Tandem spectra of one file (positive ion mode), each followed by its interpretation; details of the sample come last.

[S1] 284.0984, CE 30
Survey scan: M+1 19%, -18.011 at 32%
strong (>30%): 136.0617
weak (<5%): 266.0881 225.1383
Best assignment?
Best ion formula, uncertain: C10H14N5O5+. (p = 0.73). RT 400 s.

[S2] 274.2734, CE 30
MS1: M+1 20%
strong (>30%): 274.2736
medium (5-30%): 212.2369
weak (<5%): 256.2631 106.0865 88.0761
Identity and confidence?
C16H36NO2+; most likely C16H35NO2 as [M+H]+. No structure assigned. (p = 0.77). RT 396 s.
Ranked candidates for C16H35NO2 [M+H]+: Lauryldiethanolamine, CCCCCCCCCCCCN(CCO)CCO, p=32% | not listed, p=68%

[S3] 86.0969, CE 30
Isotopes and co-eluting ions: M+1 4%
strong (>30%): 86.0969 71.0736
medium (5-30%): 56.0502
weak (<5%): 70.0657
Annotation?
Best ion formula, uncertain: C5H12N+. (p = 0.84). RT 390 s.
Ranked candidates: n,n,n-trimethylethenaminium, C=C[N+](C)(C)C as [M]+, p=17% | diethyl(methanidylidene)azanium, [CH-]=[N+](CC)CC as [M+H]+, p=7% | N-ethenyl-N-methylethanamine, C=CN(C)CC as [M+H]+, p=3% | not listed, p=73%

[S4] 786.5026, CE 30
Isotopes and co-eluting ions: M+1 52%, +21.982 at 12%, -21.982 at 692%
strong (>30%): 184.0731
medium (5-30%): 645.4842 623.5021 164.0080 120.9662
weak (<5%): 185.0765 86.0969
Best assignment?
Main product ions: 164.0080 C2H8NNaO4P+, 86.0969 C5H12N+. Best ion formula, uncertain: C43H74NNaO8P+. Likely class: Glycerophospholipids. (p = 0.77). RT 389 s.

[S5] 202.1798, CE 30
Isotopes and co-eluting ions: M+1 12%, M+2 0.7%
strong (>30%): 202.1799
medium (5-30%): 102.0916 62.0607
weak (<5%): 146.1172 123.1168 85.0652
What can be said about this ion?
Assigned ions: 146.1172 C7H16NO2+, 123.1168 C9H15+, 102.0916 C5H12NO+, 62.0607 C2H8NO+. [M+H]+ of C11H23NO2, probably 4-Hydroxy-1-(2-hydroxyethyl)-2,2,6,6-tetramethylpiperidine, CC1(C)CC(O)CC(C)(C)N1CCO. Likely class: Piperidines. (p = 0.78). RT 398 s.
Ranked candidates for C11H23NO2 [M+H]+: 4-Hydroxy-1-(2-hydroxyethyl)-2,2,6,6-tetramethylpiperidine, CC1(C)CC(O)CC(C)(C)N1CCO, p=78% | 1-(2-hydroxyethyl)-2,2,5,6-tetramethylpiperidin-4-ol, CC1C(O)CC(C)(C)N(CCO)C1C, p=4% | 1-(2-hydroxyethyl)-2,2,5,5-tetramethylpiperidin-4-ol, CC1(C)CN(CCO)C(C)(C)CC1O, p=4% | not listed, p=14%

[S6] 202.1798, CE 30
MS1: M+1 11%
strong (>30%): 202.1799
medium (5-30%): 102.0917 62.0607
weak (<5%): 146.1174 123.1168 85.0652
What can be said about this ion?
[M+H]+ of C11H23NO2, probably 4-Hydroxy-1-(2-hydroxyethyl)-2,2,6,6-tetramethylpiperidine, CC1(C)CC(O)CC(C)(C)N1CCO. Likely class: Piperidines. (p = 0.78). RT 394 s.
Ranked candidates for C11H23NO2 [M+H]+: 4-Hydroxy-1-(2-hydroxyethyl)-2,2,6,6-tetramethylpiperidine, CC1(C)CC(O)CC(C)(C)N1CCO, p=78% | 1-(2-hydroxyethyl)-2,2,5,6-tetramethylpiperidin-4-ol, CC1C(O)CC(C)(C)N(CCO)C1C, p=4% | 1-(2-hydroxyethyl)-2,2,5,5-tetramethylpiperidin-4-ol, CC1(C)CN(CCO)C(C)(C)CC1O, p=4% | not listed, p=14%

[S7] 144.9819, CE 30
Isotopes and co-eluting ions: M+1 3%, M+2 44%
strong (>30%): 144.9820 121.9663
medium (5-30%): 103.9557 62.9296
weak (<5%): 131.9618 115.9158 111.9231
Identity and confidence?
Reads as inorganic or metal-containing ion. (p = 0.80). RT 397 s.

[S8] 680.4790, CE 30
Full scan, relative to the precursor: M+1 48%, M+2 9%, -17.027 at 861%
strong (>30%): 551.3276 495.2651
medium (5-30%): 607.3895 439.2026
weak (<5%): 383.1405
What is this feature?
Tentatively Tris(2,4-di-tert-butylphenyl)phosphate, CC(C)(C)c1ccc(OP(=O)(Oc2ccc(C(C)(C)C)cc2C(C)(C)C)Oc2ccc(C(C)(C)C)cc2C(C)(C)C)c(C(C)(C)C)c1 or a related isomer (C42H63O4P, [M+NH4]+). Likely class: Organic phosphoric acids and derivatives. (p = 0.63). RT 394 s.
Ranked candidates for C42H63O4P [M+NH4]+: Tris(2,4-di-tert-butylphenyl)phosphate, CC(C)(C)c1ccc(OP(=O)(Oc2ccc(C(C)(C)C)cc2C(C)(C)C)Oc2ccc(C(C)(C)C)cc2C(C)(C)C)c(C(C)(C)C)c1, p=31% | not listed, p=69%

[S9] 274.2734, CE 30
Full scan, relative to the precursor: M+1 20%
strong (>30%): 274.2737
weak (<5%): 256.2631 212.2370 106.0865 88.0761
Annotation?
Peaks explained: 256.2631 C16H34NO+, 212.2370 C14H30N+, 106.0865 C4H12NO2+. C16H36NO2+; most likely C16H35NO2 as [M+H]+. No structure assigned. (p = 0.77). RT 389 s.
Ranked candidates for C16H35NO2 [M+H]+: Lauryldiethanolamine, CCCCCCCCCCCCN(CCO)CCO, p=32% | not listed, p=68%

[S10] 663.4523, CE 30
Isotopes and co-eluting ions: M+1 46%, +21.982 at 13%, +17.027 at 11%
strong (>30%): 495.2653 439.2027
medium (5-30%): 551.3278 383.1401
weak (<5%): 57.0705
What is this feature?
Fragment formulas: 551.3278 C34H48O4P+, 495.2653 C30H40O4P+, 439.2027 C26H32O4P+. [M+H]+ of C42H63O4P; best candidate, uncertain: Tris(2,4-di-tert-butylphenyl)phosphate, CC(C)(C)c1ccc(OP(=O)(Oc2ccc(C(C)(C)C)cc2C(C)(C)C)Oc2ccc(C(C)(C)C)cc2C(C)(C)C)c(C(C)(C)C)c1. Likely class: Organic phosphoric acids and derivatives. (p = 0.51). RT 398 s.
Ranked candidates for C42H63O4P [M+H]+: Tris(2,4-di-tert-butylphenyl)phosphate, CC(C)(C)c1ccc(OP(=O)(Oc2ccc(C(C)(C)C)cc2C(C)(C)C)Oc2ccc(C(C)(C)C)cc2C(C)(C)C)c(C(C)(C)C)c1, p=51% | tris(3,5-ditert-butylphenyl) phosphate, CC(C)(C)c1cc(OP(=O)(Oc2cc(C(C)(C)C)cc(C(C)(C)C)c2)Oc2cc(C(C)(C)C)cc(C(C)(C)C)c2)cc(C(C)(C)C)c1, p=4% | not listed, p=45%

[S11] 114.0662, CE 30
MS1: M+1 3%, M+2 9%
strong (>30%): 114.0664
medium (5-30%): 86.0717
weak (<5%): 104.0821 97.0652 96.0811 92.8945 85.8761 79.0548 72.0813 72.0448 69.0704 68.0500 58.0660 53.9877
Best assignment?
Tentatively Creatinine, CN1CC(=O)NC1=N or a related isomer (C4H7N3O, [M+H]+). Likely class: Carboxylic acids and derivatives. (p = 0.52). RT 389 s.
Ranked candidates: Creatinine, CN1CC(=O)NC1=N as [M+H]+, p=26% | Creatine, CN(CC(=O)O)C(=N)N as [M+H-H2O]+, p=7% | not listed, p=67%

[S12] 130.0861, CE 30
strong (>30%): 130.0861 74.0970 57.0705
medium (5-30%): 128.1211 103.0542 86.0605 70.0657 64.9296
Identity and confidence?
The ion is C6H12NO2+. A better scan would help confirm this. (p = 0.97) The spectrum may be mixed. RT 387 s.

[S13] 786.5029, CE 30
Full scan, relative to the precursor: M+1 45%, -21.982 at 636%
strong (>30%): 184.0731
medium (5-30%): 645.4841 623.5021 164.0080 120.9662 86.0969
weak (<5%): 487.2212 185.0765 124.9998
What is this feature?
Best ion formula, uncertain: C43H74NNaO8P+. Likely class: Glycerophospholipids. (p = 0.77). RT 392 s.

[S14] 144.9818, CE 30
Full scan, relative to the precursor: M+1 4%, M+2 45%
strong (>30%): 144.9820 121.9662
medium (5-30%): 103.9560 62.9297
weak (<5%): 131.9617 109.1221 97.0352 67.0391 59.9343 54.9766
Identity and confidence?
Reads as inorganic or metal-containing ion. (p = 0.80). RT 389 s.

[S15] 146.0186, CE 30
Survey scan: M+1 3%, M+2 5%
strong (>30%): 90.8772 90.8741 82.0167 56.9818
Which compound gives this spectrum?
Reads as inorganic or metal-containing ion. (p = 0.65). RT 397 s.

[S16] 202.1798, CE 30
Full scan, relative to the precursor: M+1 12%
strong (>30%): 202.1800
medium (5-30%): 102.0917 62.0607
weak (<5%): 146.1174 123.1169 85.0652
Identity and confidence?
[M+H]+ of C11H23NO2, probably 4-Hydroxy-1-(2-hydroxyethyl)-2,2,6,6-tetramethylpiperidine, CC1(C)CC(O)CC(C)(C)N1CCO. Likely class: Piperidines. (p = 0.78). RT 391 s.
Ranked candidates for C11H23NO2 [M+H]+: 4-Hydroxy-1-(2-hydroxyethyl)-2,2,6,6-tetramethylpiperidine, CC1(C)CC(O)CC(C)(C)N1CCO, p=78% | 1-(2-hydroxyethyl)-2,2,5,6-tetramethylpiperidin-4-ol, CC1C(O)CC(C)(C)N(CCO)C1C, p=4% | 1-(2-hydroxyethyl)-2,2,5,5-tetramethylpiperidin-4-ol, CC1(C)CN(CCO)C(C)(C)CC1O, p=4% | not listed, p=14%

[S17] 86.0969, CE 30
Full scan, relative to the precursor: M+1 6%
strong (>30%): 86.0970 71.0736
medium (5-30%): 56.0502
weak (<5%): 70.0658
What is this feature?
Best ion formula, uncertain: C5H12N+. (p = 0.84). RT 397 s.
Ranked candidates: n,n,n-trimethylethenaminium, C=C[N+](C)(C)C as [M]+, p=17% | diethyl(methanidylidene)azanium, [CH-]=[N+](CC)CC as [M+H]+, p=7% | N-ethenyl-N-methylethanamine, C=CN(C)CC as [M+H]+, p=3% | not listed, p=73%

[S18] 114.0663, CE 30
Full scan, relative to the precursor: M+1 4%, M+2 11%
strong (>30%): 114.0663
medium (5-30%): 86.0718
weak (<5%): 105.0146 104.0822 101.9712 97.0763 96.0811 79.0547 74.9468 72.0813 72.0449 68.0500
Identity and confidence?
Tentatively Creatinine, CN1CC(=O)NC1=N or a related isomer (C4H7N3O, [M+H]+). Likely class: Carboxylic acids and derivatives. (p = 0.53). RT 397 s.
Ranked candidates: Creatinine, CN1CC(=O)NC1=N as [M+H]+, p=27% | Creatine, CN(CC(=O)O)C(=N)N as [M+H-H2O]+, p=7% | not listed, p=66%

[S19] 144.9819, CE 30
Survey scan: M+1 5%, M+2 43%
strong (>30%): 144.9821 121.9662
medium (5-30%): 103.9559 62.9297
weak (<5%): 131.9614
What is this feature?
Reads as inorganic or metal-containing ion. (p = 0.80). RT 393 s.

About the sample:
Species: Mus musculus
Acquired on: Thermo Q Exactive HF-X Orbitrap
Material: Liver
Genotype: wild type
Method: HILIC positive mode
Treatment: fed (control)
Extract: acetonitrile/methanol/water 4/4/2
Project: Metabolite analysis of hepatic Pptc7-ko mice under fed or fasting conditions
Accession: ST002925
